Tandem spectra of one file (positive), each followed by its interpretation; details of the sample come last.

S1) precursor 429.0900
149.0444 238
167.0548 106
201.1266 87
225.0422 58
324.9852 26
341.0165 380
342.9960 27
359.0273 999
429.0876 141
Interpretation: Likely siloxane background ion. (p = 0.95). Retention time: 3092 s.

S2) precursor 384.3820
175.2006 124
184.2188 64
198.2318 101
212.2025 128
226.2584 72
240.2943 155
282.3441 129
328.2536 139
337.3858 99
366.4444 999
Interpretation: Composition C24H50NO2+; not identified further. Retention time: 3084 s.

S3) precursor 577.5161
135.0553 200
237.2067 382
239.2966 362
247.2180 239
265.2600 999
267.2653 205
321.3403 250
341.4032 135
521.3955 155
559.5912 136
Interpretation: Composition C37H69O4+; not identified further. This scan alone may not settle the call. Some main peaks are unassigned, so the spectrum may be mixed. Retention time: 3080 s.

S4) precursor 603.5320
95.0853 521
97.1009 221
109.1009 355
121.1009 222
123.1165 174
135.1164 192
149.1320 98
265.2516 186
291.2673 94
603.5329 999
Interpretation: Likely formula C39H72O5 ([M+H-H2O]+, ion C39H71O4+). Class: Glycerolipids. (p = 0.88). Retention time: 3101 s.
Fragment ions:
  m/z 603.5329 C39H71O4+ precursor
  m/z 291.2673 C20H35O+
  m/z 265.2516 C18H33O+
  m/z 149.1320 C11H17+
  m/z 135.1164 C10H15+
  m/z 123.1165 C9H15+
  m/z 121.1009 C9H13+
  m/z 109.1009 C8H13+
  m/z 97.1009 C7H13+
  m/z 95.0853 C7H11+

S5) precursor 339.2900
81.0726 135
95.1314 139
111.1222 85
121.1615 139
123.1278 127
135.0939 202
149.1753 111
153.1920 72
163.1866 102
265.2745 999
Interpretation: Ion formula probably C21H39O3+. This scan alone may not settle the call. Retention time: 2997 s.

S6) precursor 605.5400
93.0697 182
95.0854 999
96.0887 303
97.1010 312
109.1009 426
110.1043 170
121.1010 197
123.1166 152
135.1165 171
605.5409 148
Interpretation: Low-mass fragments fit 135.1165 C10H15+, 123.1166 C9H15+, 121.1010 C9H13+, 109.1009 C8H13+, 97.1010 C7H13+, 95.0854 C7H11+, 93.0697 C7H9+. Retention time: 3137 s.

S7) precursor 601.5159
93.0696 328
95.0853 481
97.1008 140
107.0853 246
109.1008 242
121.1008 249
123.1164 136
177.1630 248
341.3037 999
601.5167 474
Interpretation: Ion formula probably C39H69O4+. Retention time: 3057 s.
Fragment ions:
  m/z 601.5167 C39H69O4+ precursor
  m/z 341.3037 C21H41O3+
  m/z 177.1630 C13H21+
  m/z 123.1164 C9H15+
  m/z 121.1008 C9H13+
  m/z 109.1008 C8H13+
  m/z 107.0853 C8H11+
  m/z 97.1008 C7H13+
  m/z 95.0853 C7H11+
  m/z 93.0696 C7H9+

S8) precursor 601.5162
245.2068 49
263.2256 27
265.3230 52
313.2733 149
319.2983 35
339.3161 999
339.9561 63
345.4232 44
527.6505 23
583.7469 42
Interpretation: Ion formula probably C39H69O4+. Some main peaks are unassigned, so the spectrum may be mixed. Retention time: 2998 s.

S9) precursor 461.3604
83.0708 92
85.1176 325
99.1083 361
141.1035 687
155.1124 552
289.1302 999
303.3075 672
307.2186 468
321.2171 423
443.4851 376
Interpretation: Composition C29H49O4+; not identified further. This scan alone may not settle the call. Some main peaks are unassigned, so the spectrum may be mixed. Retention time: 3003 s.

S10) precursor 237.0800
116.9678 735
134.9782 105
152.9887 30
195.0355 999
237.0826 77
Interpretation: Probably not a sample metabolite as such: calcium adduct ion, CaC8H21O3S+. (p = 0.93). Retention time: 2990 s.

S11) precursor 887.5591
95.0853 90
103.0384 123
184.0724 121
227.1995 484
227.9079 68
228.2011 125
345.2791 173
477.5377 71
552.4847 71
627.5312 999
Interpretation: Likely formula C47H83O13P ([M+H]+, ion C47H84O13P+). Class: Glycerophospholipids. (p = 0.77). Retention time: 2999 s.
Fragment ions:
  m/z 627.5312 C41H71O4+
  m/z 477.5377 C34H69+
  m/z 345.2791 C23H37O2+
  m/z 227.1995 C14H27O2+
  m/z 184.0724 C9H12O4+•
  m/z 103.0384 C4H7O3+
  m/z 95.0853 C7H11+

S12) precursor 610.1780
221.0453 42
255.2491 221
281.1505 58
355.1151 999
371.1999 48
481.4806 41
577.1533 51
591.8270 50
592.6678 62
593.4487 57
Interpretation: Likely siloxane background ion. This scan alone may not settle the call. (p = 0.78). Retention time: 3129 s.

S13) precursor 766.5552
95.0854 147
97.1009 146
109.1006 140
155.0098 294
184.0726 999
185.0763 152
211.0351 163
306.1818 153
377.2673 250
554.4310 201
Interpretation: Ion formula probably C40H81NO10P+. This scan alone may not settle the call. (p = 0.72). Retention time: 3083 s.
Fragment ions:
  m/z 377.2673 C23H37O4+
  m/z 306.1818 C14H29NO4P+
  m/z 211.0351 C6H12O6P+
  m/z 184.0726 C5H15NO4P+
  m/z 155.0098 C3H8O5P+
  m/z 109.1006 C8H13+
  m/z 97.1009 C7H13+
  m/z 95.0854 C7H11+

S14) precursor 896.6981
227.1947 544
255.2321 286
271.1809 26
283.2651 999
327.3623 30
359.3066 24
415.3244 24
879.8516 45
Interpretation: Ion formula probably C48H98NO13+. This scan alone may not settle the call. Retention time: 3048 s.

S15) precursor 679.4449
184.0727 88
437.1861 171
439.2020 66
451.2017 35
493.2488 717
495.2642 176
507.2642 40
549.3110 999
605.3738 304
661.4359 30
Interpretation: Tentative formulas, best first: C42H64O5P+, score 0.37. Retention time: 3081 s.

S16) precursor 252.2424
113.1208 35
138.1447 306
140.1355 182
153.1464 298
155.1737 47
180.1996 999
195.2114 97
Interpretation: Composition C15H30N3+; not identified further. This scan alone may not settle the call. Some main peaks are unassigned, so the spectrum may be mixed. Retention time: 2991 s.

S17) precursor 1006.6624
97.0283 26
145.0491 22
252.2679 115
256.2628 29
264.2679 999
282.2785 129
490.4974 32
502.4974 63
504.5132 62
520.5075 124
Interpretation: [M+H-H2O]+ of C52H97NO18; a weak lead is iGb3Cer d18:1/16:0, CCCCCCCCCCCCCC=CC(O)C(COC1OC(CO)C(OC2OC(CO)C(O)C(OC3OC(CO)C(O)C(O)C3O)C2O)C(O)C1O)NC(=O)CCCCCCCCCCCCCCC or something close to it. Class: Sphingolipids. (p = 0.53). Retention time: 3046 s.
Fragment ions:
  m/z 504.5132 C34H66NO+
  m/z 502.4974 C34H64NO+
  m/z 282.2785 C18H36NO+
  m/z 264.2679 C18H34N+
  m/z 252.2679 C17H34N+
Possible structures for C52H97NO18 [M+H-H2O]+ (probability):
  CCCCCCCCCCCCCC=CC(O)C(COC1OC(CO)C(OC2OC(CO)C(OC3OC(CO)C(O)C(O)C3O)C(O)C2O)C(O)C1O)NC(=O)CCCCCCCCCCCCCCC (24%)
  iGb3Cer d18:1/16:0, CCCCCCCCCCCCCC=CC(O)C(COC1OC(CO)C(OC2OC(CO)C(O)C(OC3OC(CO)C(O)C(O)C3O)C2O)C(O)C1O)NC(=O)CCCCCCCCCCCCCCC (6%)
  CCCCCCCCCCCCCC=CC(O)C(COC1OC(COC2OC(COC3OC(CO)C(O)C(O)C3O)C(O)C(O)C2O)C(O)C(O)C1O)NC(=O)CCCCCCCCCCCCCCC (4%)
  not listed (66%)

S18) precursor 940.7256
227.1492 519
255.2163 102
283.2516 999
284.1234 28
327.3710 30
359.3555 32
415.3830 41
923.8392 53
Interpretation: Composition C50H102NO14+; not identified further. This scan alone may not settle the call. Retention time: 3003 s.

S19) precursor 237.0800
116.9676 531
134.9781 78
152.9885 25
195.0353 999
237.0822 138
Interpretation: Probably not a sample metabolite as such: calcium adduct ion, CaC8H21O3S+. (p = 0.93). Retention time: 3075 s.

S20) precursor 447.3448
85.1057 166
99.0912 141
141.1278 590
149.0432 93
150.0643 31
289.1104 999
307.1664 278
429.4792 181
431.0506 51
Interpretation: Ion formula probably C28H47O4+. Some main peaks are unassigned, so the spectrum may be mixed. Retention time: 3055 s.

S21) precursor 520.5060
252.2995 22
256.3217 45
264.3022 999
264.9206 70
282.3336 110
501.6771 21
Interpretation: Composition C34H66NO2+; not identified further. This scan alone may not settle the call. Some main peaks are unassigned, so the spectrum may be mixed. Retention time: 3051 s.

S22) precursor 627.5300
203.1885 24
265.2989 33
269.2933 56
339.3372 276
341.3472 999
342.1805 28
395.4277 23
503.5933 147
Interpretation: Composition C41H71O4+; not identified further. This scan alone may not settle the call. Some main peaks are unassigned, so the spectrum may be mixed. Retention time: 3119 s.

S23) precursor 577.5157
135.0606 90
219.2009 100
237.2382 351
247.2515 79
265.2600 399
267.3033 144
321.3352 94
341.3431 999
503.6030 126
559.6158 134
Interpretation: Composition C37H69O4+; not identified further. This scan alone may not settle the call. Retention time: 3144 s.

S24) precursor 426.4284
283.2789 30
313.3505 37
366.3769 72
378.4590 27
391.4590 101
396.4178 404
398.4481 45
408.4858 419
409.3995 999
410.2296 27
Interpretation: Composition C27H56NO2+; not identified further. This scan alone may not settle the call. Retention time: 3076 s.

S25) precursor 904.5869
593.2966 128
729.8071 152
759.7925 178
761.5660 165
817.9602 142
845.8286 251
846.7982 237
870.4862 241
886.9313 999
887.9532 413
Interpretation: Ion formula probably C47H87NO13P+. Some main peaks are unassigned, so the spectrum may be mixed. Retention time: 3054 s.

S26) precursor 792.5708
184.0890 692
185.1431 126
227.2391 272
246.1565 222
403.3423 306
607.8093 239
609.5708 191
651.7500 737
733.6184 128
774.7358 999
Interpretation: Ion formula probably C42H83NO10P+. Some main peaks are unassigned, so the spectrum may be mixed. Retention time: 3031 s.

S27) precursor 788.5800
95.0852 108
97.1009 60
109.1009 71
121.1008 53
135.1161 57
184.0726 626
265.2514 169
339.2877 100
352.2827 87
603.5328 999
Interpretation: Low-mass fragments fit 135.1161 C10H15+, 121.1008 C9H13+, 109.1009 C8H13+, 97.1009 C7H13+, 95.0852 C7H11+. Retention time: 3091 s.

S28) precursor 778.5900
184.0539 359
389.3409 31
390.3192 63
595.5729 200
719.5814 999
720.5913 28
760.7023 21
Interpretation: A weak lead: PS O-36:0, C42H84NO9P, [M+H]+. This scan alone may not settle the call. (p = 0.61). Retention time: 3109 s.
Fragment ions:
  m/z 390.3192 C21H44NO5+

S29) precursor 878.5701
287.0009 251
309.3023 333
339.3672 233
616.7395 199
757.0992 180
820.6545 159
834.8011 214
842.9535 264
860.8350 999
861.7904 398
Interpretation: Ion formula probably C45H85NO13P+. This ion alone may not settle the call. Some main peaks are unassigned, so the spectrum may be mixed. Retention time: 3009 s.

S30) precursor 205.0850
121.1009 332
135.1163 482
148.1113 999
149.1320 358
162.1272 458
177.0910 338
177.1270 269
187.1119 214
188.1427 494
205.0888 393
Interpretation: Ion formula probably C12H13O3+. The call may need more than this one scan. Retention time: 3073 s.

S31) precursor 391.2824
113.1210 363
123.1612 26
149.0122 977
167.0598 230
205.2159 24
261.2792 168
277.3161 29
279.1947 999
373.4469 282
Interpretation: Ion formula probably C24H39O4+. Some main peaks are unassigned, so the spectrum may be mixed. Retention time: 3100 s.

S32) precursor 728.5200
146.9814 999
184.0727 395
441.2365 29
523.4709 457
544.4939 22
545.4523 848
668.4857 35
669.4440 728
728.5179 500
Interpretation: Likely formula C38H76NO8P ([M+Na]+, ion C38H76NNaO8P+). Class: Glycerophospholipids. (p = 0.89). Retention time: 3140 s.
Fragment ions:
  m/z 728.5179 C38H76NNaO8P+ precursor
  m/z 669.4440 C35H67NaO8P+ (C3H9N lost)
  m/z 146.9814 C2H5NaO4P+

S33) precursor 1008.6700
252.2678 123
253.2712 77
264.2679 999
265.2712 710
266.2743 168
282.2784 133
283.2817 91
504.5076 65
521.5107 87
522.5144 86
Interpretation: Likely formula C52H97NO18 ([M+H-H2O]+, ion C52H96NO17+). The selected precursor is its M+2 isotope peak. (p = 0.74). Retention time: 3054 s.

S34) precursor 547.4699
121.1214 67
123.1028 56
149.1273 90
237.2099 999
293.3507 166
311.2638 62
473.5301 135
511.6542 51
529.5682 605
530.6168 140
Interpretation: Composition C35H63O4+; not identified further. This scan alone may not settle the call. Some main peaks are unassigned, so the spectrum may be mixed. Retention time: 3044 s.

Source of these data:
Sample origin: Homo sapiens
MS platform: LTQ Orbitrap Velos
Study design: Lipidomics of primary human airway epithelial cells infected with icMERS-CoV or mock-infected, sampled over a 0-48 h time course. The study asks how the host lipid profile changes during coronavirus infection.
Sample: method: lipidomics LC-MS/MS positive mode, HSS T3 column, LTQ Orbitrap Velos; treatment: icMERS-CoV infection; time: 24 h; material: primary human airway epithelial cells
Study: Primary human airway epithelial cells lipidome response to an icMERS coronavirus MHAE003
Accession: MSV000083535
